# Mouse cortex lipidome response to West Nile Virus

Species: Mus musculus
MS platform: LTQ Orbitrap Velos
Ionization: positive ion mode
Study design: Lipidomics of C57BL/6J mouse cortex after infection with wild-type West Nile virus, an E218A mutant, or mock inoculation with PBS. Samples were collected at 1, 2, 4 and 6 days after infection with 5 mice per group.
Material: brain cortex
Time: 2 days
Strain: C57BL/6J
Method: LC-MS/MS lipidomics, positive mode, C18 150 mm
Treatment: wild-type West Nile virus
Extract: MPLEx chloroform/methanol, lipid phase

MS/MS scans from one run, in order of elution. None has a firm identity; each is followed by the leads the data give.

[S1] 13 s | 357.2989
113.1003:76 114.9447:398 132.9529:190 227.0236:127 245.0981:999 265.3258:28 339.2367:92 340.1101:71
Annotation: Ion formula probably C21H41O4+. This scan alone may not settle the call. Much of the strong signal is not assigned to this ion.

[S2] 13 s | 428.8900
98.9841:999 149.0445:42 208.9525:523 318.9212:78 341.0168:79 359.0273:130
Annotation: Likely Tris(1,3-dichloro-2-propyl) phosphate, O=P(OC(CCl)CCl)(OC(CCl)CCl)OC(CCl)CCl or a close isomer (C9H15Cl6O4P, [M+H]+). Confidence 0.77.
Fragment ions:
208.9525 C3H8Cl2O4P+
Candidates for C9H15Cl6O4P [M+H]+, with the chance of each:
Tris(1,3-dichloro-2-propyl) phosphate, O=P(OC(CCl)CCl)(OC(CCl)CCl)OC(CCl)CCl, p=40%
not listed, p=60%

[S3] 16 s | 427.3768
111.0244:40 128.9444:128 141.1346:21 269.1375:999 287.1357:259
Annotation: Composition C26H51O4+; not identified further. This scan alone may not settle the call. Much of the strong signal is not assigned to this ion.
